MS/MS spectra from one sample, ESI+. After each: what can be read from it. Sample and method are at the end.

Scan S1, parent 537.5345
184.890:141 256.264:145[C16H34NO+] 281.297:108[C18H37N2+] 282.281:999[C18H36NO+] 283.283:214 299.307:141[C18H39N2O+] 499.276:43
Call: [M+H]+ of C34H68N2O2; a weak lead is N-[2-(hexadecanoylamino)ethyl]hexadecanamide, CCCCCCCCCCCCCCCC(=O)NCCNC(=O)CCCCCCCCCCCCCCC or something close to it. Estimated probability 0.52. Eluted at 8.9 min.
Possible structures for C34H68N2O2 [M+H]+ (probability): N-[2-(hexadecanoylamino)ethyl]hexadecanamide, CCCCCCCCCCCCCCCC(=O)NCCNC(=O)CCCCCCCCCCCCCCC 41%; not listed 59%

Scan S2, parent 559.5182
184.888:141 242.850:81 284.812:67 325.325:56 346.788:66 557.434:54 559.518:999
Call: The ion is C34H68N2NaO2+. Another ion of the same compound would help confirm this. Eluted at 9.2 min.

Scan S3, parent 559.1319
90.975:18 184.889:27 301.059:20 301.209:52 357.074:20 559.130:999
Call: Likely siloxane background ion. A better scan would help confirm this. Estimated probability 0.93. Eluted at 8.2 min.

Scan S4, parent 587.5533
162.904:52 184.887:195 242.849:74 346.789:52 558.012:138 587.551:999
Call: The ion is C36H72N2NaO2+. Another ion of the same compound would help confirm this. Eluted at 9.5 min.

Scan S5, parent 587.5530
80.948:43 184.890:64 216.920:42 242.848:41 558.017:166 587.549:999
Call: Likely inorganic or metal-containing ion. A better scan would help confirm this. Estimated probability 0.75. Eluted at 9.6 min.

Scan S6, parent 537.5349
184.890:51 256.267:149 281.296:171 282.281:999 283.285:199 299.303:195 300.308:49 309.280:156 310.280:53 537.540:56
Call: Best ion formula, uncertain: C34H69N2O2+. A better scan would help confirm this. Eluted at 8.9 min.

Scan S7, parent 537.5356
184.889:88 242.848:40 256.266:38 281.296:205[C18H37N2+] 282.280:999[C18H36NO+] 283.282:193 284.294:31 299.303:149[C18H39N2O+] 300.307:44
Call: [M+H]+ of C34H68N2O2; a weak lead is N-[2-(hexadecanoylamino)ethyl]hexadecanamide, CCCCCCCCCCCCCCCC(=O)NCCNC(=O)CCCCCCCCCCCCCCC or something close to it. Estimated probability 0.67. Eluted at 9.3 min.
Possible structures for C34H68N2O2 [M+H]+ (probability): N-[2-(hexadecanoylamino)ethyl]hexadecanamide, CCCCCCCCCCCCCCCC(=O)NCCNC(=O)CCCCCCCCCCCCCCC 67%; not listed 33%

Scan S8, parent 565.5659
184.889:156 281.297:160[C18H37N2+] 282.281:759[C18H36NO+] 283.280:104 299.307:309[C18H39N2O+] 309.322:118 310.312:999[C20H40NO+] 311.313:255 327.338:310[C20H43N2O+] 328.337:70
Call: Likely N-[2-(hexadecanoylamino)ethyl]octadecanamide, CCCCCCCCCCCCCCCCCC(=O)NCCNC(=O)CCCCCCCCCCCCCCC or a close isomer (C36H72N2O2, [M+H]+). Estimated probability 0.73. Eluted at 9.4 min.
Possible structures for C36H72N2O2 [M+H]+ (probability): N-[2-(hexadecanoylamino)ethyl]octadecanamide, CCCCCCCCCCCCCCCCCC(=O)NCCNC(=O)CCCCCCCCCCCCCCC 73%; not listed 27%

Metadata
Acquired on: maXis
Study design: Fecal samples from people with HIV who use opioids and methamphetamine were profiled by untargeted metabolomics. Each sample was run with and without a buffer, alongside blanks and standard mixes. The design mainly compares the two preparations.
Method: C18 RP-UHPLC, Bruker maXis Impact
Run type: blank
Dataset: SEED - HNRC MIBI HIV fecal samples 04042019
Keywords: CMI, SEED, HIV, fecal, Human
Accession: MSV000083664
